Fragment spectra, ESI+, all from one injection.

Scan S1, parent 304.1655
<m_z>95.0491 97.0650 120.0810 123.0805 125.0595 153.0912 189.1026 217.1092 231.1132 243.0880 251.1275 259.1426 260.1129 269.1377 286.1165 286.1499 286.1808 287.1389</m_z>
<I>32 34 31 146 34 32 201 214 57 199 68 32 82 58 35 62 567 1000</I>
<annotation>"" "" "" "C8H11O+" "" "" "C11H13N2O+" "C13H15NO2+•" "C13H15N2O2+" "" "" "" "" "" "" "" "" "C16H19N2O3+"</annotation>
Annotation: Best ion formula, uncertain: C16H22N3O3+. (p = 0.63). Retention 212 s.

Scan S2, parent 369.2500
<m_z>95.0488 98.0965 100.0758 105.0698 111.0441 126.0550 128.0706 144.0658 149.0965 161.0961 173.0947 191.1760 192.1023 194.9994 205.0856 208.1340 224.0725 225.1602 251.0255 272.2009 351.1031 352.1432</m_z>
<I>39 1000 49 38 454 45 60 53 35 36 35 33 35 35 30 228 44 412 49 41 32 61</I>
<annotation>"" "C6H12N+" "C5H10NO+" "" "C6H7O2+" "C6H8NO2+" "C6H10NO2+" "C6H10NO3+" "" "" "" "" "" "" "" "C12H18NO2+" "" "C12H21N2O2+" "" "" "" ""</annotation>
Annotation: Best ion formula, uncertain: C18H33N4O4+. (p = 0.79). Retention 207 s.
Structure candidates for C18H32N4O4 [M+H]+, most likely first: 0.14 NC(=O)CCCCC(=O)NC1(NC(=O)CCCCC(N)=O)CCCCC1 (in silico) | 0.86 other

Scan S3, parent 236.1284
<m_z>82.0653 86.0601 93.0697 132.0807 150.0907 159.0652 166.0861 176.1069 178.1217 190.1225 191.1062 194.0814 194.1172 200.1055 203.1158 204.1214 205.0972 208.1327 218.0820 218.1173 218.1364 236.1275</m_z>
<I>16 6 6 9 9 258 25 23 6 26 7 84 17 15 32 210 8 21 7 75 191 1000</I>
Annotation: Best ion formula, uncertain: C13H18NO3+. Retention 214 s.

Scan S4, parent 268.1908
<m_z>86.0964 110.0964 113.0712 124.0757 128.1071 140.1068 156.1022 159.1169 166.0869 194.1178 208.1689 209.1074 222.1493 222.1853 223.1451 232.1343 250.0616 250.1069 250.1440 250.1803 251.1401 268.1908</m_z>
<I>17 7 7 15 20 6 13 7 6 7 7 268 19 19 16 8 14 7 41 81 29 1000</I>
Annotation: Ion formula C15H26NO3+; adduct and structure open. A better scan would help confirm this. Retention 191 s.

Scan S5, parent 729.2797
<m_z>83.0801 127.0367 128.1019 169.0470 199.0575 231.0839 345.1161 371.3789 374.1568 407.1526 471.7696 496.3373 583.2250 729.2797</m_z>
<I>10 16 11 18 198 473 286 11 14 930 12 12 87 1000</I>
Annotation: Tentative formulas, best first: C28H50NaO20+ (89% of fragment height). Retention 194 s.

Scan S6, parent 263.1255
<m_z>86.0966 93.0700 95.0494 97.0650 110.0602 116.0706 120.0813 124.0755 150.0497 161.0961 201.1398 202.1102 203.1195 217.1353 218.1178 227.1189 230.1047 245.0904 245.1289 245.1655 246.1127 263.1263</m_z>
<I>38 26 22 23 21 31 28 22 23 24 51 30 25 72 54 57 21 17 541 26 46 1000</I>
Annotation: Best ion formula, uncertain: C13H20NaO4+. Another ion of the same compound would help confirm this. Retention 193 s.

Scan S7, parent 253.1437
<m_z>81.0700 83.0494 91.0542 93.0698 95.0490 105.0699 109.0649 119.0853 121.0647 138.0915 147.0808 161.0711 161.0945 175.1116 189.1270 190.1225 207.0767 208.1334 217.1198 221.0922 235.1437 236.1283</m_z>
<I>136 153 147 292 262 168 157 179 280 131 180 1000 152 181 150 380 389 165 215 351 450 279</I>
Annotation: Ion C14H21O4+, likely [M+H]+ of C14H20O4; structure open. Retention 198 s.

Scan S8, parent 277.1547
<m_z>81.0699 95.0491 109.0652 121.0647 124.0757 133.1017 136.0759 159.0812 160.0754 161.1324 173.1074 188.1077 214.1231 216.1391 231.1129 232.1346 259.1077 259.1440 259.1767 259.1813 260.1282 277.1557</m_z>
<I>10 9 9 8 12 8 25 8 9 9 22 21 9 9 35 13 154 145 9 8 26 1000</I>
<annotation>"C6H9+" "C6H7O+" "C7H9O+" "C8H9O+" "C7H10NO+" "" "C8H10NO+" "C11H11O+" "C10H10NO+" "C12H17+" "C11H13N2+" "C12H14NO+" "C14H16NO+" "C14H18NO+" "C13H15N2O2+" "" "" "C15H19N2O2+" "" "" "C15H18NO3+" "precursor"</annotation>
Annotation: Ion formula C15H21N2O3+; adduct and structure open. (p = 0.97). Retention 184 s.

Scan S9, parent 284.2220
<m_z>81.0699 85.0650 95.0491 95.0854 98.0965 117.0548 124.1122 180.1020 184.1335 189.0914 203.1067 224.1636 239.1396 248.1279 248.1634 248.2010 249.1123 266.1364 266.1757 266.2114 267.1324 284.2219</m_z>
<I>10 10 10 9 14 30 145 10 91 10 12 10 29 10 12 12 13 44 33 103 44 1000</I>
<annotation>"C6H9+" "C5H9O+" "C6H7O+" "C7H11+" "C6H12N+" "C5H9O3+" "C8H14N+" "" "C10H18NO2+" "" "" "C13H22NO2+" "" "" "" "C16H26NO+" "" "" "" "C16H28NO2+" "" "precursor"</annotation>
Annotation: Ion C16H30NO3+, likely [M+H]+ of C16H29NO3; structure open. (p = 0.84). Retention 202 s.

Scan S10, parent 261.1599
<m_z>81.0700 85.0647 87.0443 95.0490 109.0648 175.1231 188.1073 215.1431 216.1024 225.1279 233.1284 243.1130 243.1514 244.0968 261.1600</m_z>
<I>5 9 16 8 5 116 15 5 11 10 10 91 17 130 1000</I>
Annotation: Ion C15H21N2O2+, likely [M+H]+ of C15H20N2O2; structure open. Retention 213 s.

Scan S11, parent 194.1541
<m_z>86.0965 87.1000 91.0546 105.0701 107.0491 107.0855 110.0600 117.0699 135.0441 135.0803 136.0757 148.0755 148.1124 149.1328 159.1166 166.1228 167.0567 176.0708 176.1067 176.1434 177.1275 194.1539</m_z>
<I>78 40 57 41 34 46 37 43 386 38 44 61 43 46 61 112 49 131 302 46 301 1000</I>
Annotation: Best ion formula, uncertain: C12H20NO+. Retention 203 s.

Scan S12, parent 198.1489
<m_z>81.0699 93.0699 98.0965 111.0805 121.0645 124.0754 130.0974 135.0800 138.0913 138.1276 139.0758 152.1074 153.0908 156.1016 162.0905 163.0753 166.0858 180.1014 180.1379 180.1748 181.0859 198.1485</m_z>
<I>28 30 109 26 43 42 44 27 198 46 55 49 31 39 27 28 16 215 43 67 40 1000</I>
<annotation>"C6H9+" "C7H9+" "C6H12N+" "C7H11O+" "C8H9O+" "C7H10NO+" "" "C9H11O+" "C8H12NO+" "C9H16N+" "C8H11O2+" "C9H14NO+" "C9H13O2+" "C8H14NO2+" "" "" "" "" "C11H18NO+" "" "" "precursor"</annotation>
Annotation: Ion formula C11H20NO2+; adduct and structure open. (p = 0.98). Retention 183 s.

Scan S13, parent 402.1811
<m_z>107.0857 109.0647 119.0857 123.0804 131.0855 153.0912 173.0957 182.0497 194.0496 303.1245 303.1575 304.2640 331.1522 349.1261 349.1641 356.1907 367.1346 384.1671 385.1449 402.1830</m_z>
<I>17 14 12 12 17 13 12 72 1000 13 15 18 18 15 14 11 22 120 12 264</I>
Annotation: Unknown. Retention 212 s.

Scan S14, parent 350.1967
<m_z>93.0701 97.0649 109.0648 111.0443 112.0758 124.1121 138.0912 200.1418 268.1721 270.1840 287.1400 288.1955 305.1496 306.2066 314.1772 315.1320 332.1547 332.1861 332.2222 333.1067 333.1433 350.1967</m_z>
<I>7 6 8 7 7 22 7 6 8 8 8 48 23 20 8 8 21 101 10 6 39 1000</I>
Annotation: Losses from the precursor: H2O to 332.1861, CO2 to 306.2066. Fragments with one fitting formula: 138.0912 C8H12NO+, 124.1121 C8H14N+, 112.0758 C6H10NO+, 111.0443 C6H7O2+, 109.0648 C7H9O+, 97.0649 C6H9O+, 93.0701 C7H9+. Retention 183 s.

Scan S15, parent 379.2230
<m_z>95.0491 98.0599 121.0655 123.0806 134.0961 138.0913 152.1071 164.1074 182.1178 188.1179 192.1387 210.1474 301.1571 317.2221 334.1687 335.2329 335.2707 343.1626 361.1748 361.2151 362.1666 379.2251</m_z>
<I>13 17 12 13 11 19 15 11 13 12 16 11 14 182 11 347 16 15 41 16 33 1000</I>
<annotation>"" "C5H8NO+" "" "" "" "C8H12NO+" "C9H14NO+" "" "" "" "C12H18NO+" "" "" "C19H29N2O2+" "" "C19H31N2O3+" "" "" "" "" "" "precursor"</annotation>
Annotation: Best ion formula, uncertain: C20H31N2O5+. (p = 0.89). Retention 190 s.
Structure candidates for C20H30N2O5 [M+H]+, most likely first: 0.11 COc1ccc(C2CCN(CC(O)C3(O)CCN(C(=O)O)CC3)CC2)cc1 | 0.89 other

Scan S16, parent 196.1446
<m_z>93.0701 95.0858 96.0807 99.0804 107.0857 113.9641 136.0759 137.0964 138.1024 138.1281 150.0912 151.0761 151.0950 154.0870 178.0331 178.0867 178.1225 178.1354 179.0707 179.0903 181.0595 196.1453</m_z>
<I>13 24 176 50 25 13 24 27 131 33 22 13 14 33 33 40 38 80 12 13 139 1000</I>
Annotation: Fragments with one fitting formula: 150.0912 C9H12NO+, 138.1281 C9H16N+, 138.1024 C7H12N3+, 137.0964 C9H13O+, 136.0759 C8H10NO+, 107.0857 C8H11+, 99.0804 C6H11O+, 96.0807 C6H10N+, 95.0858 C7H11+, 93.0701 C7H9+. Retention 209 s.

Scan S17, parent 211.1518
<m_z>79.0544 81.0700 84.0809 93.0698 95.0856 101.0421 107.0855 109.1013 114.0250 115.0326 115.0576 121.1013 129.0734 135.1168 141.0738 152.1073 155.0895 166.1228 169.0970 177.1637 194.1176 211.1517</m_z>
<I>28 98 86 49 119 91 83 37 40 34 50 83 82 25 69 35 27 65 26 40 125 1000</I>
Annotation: Losses from the precursor: H2S to 177.1637, C4H8 to 155.0895. Fragments with one fitting formula: 135.1168 C10H15+, 109.1013 C8H13+, 107.0855 C8H11+, 95.0856 C7H11+, 93.0698 C7H9+, 84.0809 C5H10N+, 81.0700 C6H9+, 79.0544 C6H7+. Retention 203 s.

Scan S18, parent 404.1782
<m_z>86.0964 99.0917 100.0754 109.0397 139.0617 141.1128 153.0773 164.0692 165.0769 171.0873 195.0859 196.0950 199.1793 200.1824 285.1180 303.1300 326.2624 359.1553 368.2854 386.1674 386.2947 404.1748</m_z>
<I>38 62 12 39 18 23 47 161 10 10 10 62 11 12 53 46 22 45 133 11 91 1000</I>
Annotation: Fragments with one fitting formula: 171.0873 C6H11N4O2+, 153.0773 C6H9N4O+, 139.0617 C5H7N4O+, 109.0397 C5H5N2O+, 100.0754 C5H10NO+, 99.0917 C5H11N2+, 86.0964 C5H12N+. Retention 184 s.

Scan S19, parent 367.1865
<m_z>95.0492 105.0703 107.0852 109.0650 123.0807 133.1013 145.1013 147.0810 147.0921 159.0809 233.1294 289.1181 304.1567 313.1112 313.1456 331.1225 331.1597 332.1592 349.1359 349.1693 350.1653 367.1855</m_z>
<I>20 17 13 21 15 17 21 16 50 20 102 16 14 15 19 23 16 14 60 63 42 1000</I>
<annotation>"C6H7O+" "C8H9+" "C8H11+" "C7H9O+" "C8H11O+" "" "C11H13+" "C10H11O+" "C9H11N2+" "C11H11O+" "C13H17N2O2+" "C15H17N2O4+" "" "" "" "" "" "" "" "" "" "precursor"</annotation>
Annotation: Best ion formula, uncertain: C18H27N2O6+. (p = 0.85). Retention 214 s.

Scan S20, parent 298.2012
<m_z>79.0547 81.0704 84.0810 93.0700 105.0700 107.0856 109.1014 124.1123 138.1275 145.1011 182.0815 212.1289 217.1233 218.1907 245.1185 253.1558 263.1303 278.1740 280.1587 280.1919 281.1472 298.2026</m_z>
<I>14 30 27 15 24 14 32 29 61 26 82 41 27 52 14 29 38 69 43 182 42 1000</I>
<annotation>"C6H7+" "C6H9+" "C5H10N+" "C7H9+" "C8H9+" "C8H11+" "C8H13+" "C8H14N+" "C9H16N+" "C11H13+" "C9H12NO3+" "C11H18NO3+" "C14H17O2+" "C15H24N+" "" "" "" "" "" "" "" "precursor"</annotation>
Annotation: Best ion formula, uncertain: C16H28NO4+. (p = 0.72). Retention 208 s.

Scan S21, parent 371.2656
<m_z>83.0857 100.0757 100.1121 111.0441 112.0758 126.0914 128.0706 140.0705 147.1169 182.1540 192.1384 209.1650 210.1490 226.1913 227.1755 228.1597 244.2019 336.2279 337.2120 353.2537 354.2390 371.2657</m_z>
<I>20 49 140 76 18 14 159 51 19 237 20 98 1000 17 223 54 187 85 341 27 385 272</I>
<annotation>"" "C5H10NO+ (*CCCCC(N)=O)" "C6H14N+" "C6H7O2+" "" "" "C6H10NO2+ (*C(=O)CCCCC(N)=O)" "C7H10NO2+" "" "C11H20NO+" "" "C12H21N2O+" "C12H20NO2+" "" "C12H23N2O2+ (*CCCCCCNC(=O)CCCCC(N)=O)" "C12H22NO3+" "C12H26N3O2+ (*NCCCCCCNC(=O)CCCCC(N)=O)" "C18H30N3O3+" "" "" "C18H32N3O4+" "precursor"</annotation>
Annotation: Likely N'-[6-[(6-amino-6-oxohexanoyl)amino]hexyl]hexanediamide, NC(=O)CCCCC(=O)NCCCCCCNC(=O)CCCCC(N)=O (C18H34N4O4, [M+H]+). (p = 0.76). Retention 206 s.
Structure candidates for C18H34N4O4 [M+H]+, most likely first: 0.76 N'-[6-[(6-amino-6-oxohexanoyl)amino]hexyl]hexanediamide, NC(=O)CCCCC(=O)NCCCCCCNC(=O)CCCCC(N)=O | 0.24 other

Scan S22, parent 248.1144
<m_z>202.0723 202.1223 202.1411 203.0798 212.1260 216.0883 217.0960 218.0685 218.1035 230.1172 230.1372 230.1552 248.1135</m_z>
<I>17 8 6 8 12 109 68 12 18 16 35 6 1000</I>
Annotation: Losses from the precursor: CH2O to 218.1035, CH4O to 216.0883, C2H6O to 202.0723. Retention 200 s.

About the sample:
Source given for the study: environmental samples
Mass spectrometer: Q Exactive
Study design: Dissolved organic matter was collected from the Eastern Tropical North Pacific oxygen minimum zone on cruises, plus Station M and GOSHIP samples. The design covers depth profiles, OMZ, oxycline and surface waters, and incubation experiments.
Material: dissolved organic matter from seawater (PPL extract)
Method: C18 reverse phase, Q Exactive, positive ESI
Extract: solid phase extraction (PPL), methanol
Data set: Lab ETNP 2017 and 2018
MassIVE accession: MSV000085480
